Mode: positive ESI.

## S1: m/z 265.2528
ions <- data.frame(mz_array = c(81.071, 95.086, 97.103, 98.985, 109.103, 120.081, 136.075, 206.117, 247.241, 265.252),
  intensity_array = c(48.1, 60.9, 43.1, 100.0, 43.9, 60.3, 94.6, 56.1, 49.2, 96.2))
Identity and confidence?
Small ions: 109.103 C8H13+, 97.103 C7H13+, 95.086 C7H11+, 81.071 C6H9+. Retention 2.7 min.

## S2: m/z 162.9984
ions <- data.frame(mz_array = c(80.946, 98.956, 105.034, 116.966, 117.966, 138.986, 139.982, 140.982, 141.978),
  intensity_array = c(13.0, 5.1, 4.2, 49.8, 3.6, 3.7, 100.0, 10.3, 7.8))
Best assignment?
Reads as inorganic or metal-containing ion. (p = 0.80). Retention 2.7 min.

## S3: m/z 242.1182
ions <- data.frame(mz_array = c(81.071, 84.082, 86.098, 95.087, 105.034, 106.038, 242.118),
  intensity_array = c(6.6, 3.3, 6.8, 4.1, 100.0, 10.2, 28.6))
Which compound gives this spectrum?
Ranked ion formulas (unconfirmed): C15H16NO2+ (score 0.69, explains 61%). If right, neutral C15H15NO2, [M+H]+. Under C15H16NO2+: assigned ions: 105.034 C7H5O+, 95.087 C7H11+, 81.071 C6H9+. Retention 2.7 min.

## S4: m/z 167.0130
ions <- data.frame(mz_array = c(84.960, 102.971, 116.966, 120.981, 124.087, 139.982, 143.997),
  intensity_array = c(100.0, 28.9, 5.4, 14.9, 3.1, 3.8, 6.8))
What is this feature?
Reads as inorganic or metal-containing ion. (p = 0.80). Retention 2.8 min.

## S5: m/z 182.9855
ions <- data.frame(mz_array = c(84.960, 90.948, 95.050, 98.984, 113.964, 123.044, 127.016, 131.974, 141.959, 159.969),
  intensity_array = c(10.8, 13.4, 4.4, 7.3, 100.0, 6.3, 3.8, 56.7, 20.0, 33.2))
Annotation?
Reads as inorganic or metal-containing ion. (p = 0.80). Retention 2.8 min.

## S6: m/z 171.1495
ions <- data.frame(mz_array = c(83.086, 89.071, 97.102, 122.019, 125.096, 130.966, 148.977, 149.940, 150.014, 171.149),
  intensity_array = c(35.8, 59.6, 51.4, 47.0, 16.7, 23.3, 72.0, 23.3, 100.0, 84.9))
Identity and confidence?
Best ion formula, uncertain: C9H19N2O+. This spectrum alone may not be enough to confirm it. Some main peaks are unassigned, so the spectrum may be mixed. Retention 2.8 min.

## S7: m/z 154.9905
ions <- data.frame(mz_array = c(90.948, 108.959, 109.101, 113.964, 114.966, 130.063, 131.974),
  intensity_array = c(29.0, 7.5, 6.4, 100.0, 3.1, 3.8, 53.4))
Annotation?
Reads as inorganic or metal-containing ion. (p = 0.80). Retention 2.8 min.

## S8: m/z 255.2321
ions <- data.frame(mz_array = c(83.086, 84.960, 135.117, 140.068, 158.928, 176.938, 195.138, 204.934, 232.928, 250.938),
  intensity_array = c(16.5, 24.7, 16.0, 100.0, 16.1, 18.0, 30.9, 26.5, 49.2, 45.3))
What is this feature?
Composition C16H31O2+; not identified further. Some main peaks are unassigned, so the spectrum may be mixed. Retention 2.8 min.

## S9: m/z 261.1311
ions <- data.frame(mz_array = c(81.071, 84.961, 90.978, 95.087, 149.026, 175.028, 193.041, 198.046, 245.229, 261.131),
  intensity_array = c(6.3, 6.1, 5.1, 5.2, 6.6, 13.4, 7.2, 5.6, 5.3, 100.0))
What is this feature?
Best ion formula, uncertain: C10H22NaO6+. This ion alone may not settle the call. Retention 2.8 min.

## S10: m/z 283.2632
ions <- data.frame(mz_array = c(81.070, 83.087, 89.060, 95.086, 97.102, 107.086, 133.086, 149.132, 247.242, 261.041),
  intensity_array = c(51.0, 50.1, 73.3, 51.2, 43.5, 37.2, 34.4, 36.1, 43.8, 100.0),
  assignment = c("C6H9+", "C6H11+", NA, "C7H11+", "C7H13+", "C8H11+", NA, "C11H17+", "C18H31+ (2 H2O lost)", NA))
Annotation?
Composition C18H35O2+; not identified further. (p = 1.00). Retention 2.8 min.

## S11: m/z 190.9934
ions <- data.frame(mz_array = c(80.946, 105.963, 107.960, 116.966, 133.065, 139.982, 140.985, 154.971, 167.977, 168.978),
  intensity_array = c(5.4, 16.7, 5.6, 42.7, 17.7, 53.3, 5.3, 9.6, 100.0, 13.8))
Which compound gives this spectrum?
Reads as inorganic or metal-containing ion. (p = 0.80). Retention 2.8 min.

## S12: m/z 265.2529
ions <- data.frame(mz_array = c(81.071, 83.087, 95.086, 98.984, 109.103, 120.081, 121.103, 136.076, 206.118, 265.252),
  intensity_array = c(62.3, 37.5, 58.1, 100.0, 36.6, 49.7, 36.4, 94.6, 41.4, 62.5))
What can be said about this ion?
Small ions: 121.103 C9H13+, 109.103 C8H13+, 95.086 C7H11+, 83.087 C6H11+, 81.071 C6H9+. Retention 2.8 min.

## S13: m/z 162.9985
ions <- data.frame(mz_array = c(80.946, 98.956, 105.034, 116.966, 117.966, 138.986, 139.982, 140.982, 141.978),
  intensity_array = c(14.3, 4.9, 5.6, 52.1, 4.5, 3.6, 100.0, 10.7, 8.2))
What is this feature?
Reads as inorganic or metal-containing ion. (p = 0.80). Retention 2.8 min.

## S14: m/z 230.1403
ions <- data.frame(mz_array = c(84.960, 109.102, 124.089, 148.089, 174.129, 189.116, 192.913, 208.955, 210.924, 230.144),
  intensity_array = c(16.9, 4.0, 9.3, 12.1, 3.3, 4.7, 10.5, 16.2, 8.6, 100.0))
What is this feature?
Small ions: 109.102 C8H13+. Retention 2.8 min.

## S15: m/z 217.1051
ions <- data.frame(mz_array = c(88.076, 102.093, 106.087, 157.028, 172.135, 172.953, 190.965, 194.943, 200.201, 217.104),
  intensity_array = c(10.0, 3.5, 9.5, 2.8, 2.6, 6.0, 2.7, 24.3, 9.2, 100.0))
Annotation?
Reads as inorganic or metal-containing ion. This scan alone may not settle the call. (p = 0.70). Retention 2.8 min.

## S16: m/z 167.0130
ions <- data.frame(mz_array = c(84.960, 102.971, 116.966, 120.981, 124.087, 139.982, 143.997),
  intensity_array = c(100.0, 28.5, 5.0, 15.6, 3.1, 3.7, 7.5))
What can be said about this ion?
Reads as inorganic or metal-containing ion. (p = 0.80). Retention 2.9 min.

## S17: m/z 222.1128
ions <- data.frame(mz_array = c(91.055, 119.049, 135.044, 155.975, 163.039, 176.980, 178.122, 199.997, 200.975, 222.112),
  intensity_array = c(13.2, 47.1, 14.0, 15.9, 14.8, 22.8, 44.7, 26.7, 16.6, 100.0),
  assignment = c("C7H7+", "C8H7O+", "C8H7O2+ (C4H9NO lost)", NA, "C9H7O3+ (C3H9N lost)", NA, "C11H16NO+ (CO2 lost)", NA, NA, "C12H16NO3+ (precursor)"))
What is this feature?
Best ion formula, uncertain: C12H16NO3+. (p = 0.69). Retention 2.9 min.

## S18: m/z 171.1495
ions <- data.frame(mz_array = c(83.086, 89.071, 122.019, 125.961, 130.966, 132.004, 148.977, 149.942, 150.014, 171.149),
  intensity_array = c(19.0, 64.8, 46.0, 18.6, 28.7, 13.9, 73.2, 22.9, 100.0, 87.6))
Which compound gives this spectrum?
Best ion formula, uncertain: C9H19N2O+. This spectrum alone may not be enough to confirm it. Some main peaks are unassigned, so the spectrum may be mixed. Retention 2.9 min.

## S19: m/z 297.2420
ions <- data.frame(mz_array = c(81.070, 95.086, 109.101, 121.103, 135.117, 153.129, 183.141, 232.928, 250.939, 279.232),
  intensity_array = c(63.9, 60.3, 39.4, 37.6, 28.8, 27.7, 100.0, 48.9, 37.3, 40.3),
  assignment = c("C6H9+", "C7H11+", "C8H13+", "C9H13+", "C10H15+", NA, NA, NA, NA, "C18H31O2+ (H2O lost)"))
Which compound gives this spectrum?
Best ion formula, uncertain: C18H33O3+. (p = 0.76). Retention 2.9 min.

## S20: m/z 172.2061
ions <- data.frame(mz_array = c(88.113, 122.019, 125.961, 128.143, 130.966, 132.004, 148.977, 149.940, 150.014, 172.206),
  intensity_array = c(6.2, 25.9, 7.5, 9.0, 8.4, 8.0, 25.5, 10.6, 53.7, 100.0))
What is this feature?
Best ion formula, uncertain: C11H26N+. Some main peaks are unassigned, so the spectrum may be mixed. Retention 2.9 min.

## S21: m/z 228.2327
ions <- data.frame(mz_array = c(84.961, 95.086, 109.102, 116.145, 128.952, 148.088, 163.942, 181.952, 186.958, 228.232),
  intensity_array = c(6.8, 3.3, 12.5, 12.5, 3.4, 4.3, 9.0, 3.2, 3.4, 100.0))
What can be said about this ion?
Best ion formula, uncertain: C14H30NO+. This scan alone may not settle the call. Retention 2.9 min.

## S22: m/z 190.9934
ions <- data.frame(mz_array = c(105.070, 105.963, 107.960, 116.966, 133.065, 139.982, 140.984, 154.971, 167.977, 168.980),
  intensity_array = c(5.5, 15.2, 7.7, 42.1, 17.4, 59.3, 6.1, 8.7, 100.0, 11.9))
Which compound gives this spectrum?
Reads as inorganic or metal-containing ion. (p = 0.80). Retention 2.9 min.

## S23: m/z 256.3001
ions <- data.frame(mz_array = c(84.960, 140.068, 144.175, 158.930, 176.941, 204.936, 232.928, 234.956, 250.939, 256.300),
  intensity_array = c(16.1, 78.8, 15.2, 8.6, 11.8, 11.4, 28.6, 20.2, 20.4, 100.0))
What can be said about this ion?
Best ion formula, uncertain: C17H38N+. This spectrum alone may not be enough to confirm it. Some main peaks are unassigned, so the spectrum may be mixed. Retention 2.9 min.

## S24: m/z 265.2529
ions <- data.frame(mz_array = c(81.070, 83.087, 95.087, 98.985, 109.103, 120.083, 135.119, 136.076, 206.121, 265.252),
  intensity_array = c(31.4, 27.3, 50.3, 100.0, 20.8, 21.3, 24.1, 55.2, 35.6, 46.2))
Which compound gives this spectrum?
Small ions: 109.103 C8H13+, 95.087 C7H11+, 83.087 C6H11+, 81.070 C6H9+. Retention 2.9 min.

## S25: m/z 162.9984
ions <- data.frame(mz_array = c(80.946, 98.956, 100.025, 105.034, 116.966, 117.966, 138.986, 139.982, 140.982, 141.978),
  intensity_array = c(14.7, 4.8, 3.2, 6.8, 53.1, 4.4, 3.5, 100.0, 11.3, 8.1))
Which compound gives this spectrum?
Reads as inorganic or metal-containing ion. (p = 0.80). Retention 2.9 min.

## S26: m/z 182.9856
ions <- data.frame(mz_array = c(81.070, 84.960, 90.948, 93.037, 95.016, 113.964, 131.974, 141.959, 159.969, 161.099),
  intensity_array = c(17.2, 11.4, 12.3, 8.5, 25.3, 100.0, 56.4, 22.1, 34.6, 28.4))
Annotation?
Reads as inorganic or metal-containing ion. (p = 0.80). Retention 2.9 min.

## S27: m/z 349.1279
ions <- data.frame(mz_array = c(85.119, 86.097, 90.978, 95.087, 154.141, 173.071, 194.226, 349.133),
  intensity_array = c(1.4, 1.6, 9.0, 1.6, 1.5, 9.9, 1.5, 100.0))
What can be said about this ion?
Small ions: 95.087 C7H11+, 86.097 C5H12N+. Possible markers: 86.097 (leucine or isoleucine immonium). Retention 2.9 min.

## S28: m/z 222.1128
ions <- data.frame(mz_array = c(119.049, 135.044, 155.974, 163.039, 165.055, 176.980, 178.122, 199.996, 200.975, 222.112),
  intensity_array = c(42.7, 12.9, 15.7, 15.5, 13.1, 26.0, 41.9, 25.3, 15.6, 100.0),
  assignment = c("C8H7O+", "C8H7O2+ (C4H9NO lost)", NA, "C9H7O3+ (C3H9N lost)", "C9H9O3+ (C3H7N lost)", NA, "C11H16NO+ (CO2 lost)", NA, NA, "C12H16NO3+ (precursor)"))
What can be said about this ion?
Ion C12H16NO3+, likely [M+H]+ of C12H15NO3; structure open. (p = 0.89). Retention 2.9 min.

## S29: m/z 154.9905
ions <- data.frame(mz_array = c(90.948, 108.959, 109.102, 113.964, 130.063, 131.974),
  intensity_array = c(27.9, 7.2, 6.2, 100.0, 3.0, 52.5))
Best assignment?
Likely iron adduct ion: FeC4H7N2O+. (p = 0.92). Retention 3.0 min.

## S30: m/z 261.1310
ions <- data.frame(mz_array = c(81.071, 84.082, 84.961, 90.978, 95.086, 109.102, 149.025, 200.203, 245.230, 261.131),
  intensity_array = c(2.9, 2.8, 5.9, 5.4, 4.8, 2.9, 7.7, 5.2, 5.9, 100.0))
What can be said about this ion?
Small ions: 109.102 C8H13+, 95.086 C7H11+, 84.082 C5H10N+, 81.071 C6H9+. Possible markers: 84.082 (lysine or pipecolate immonium). Retention 3.0 min.

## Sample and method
Instrument: Q Exactive
Run details: run type: blank
Title: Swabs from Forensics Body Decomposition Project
Keywords: Corpse, Swab, Decomposition
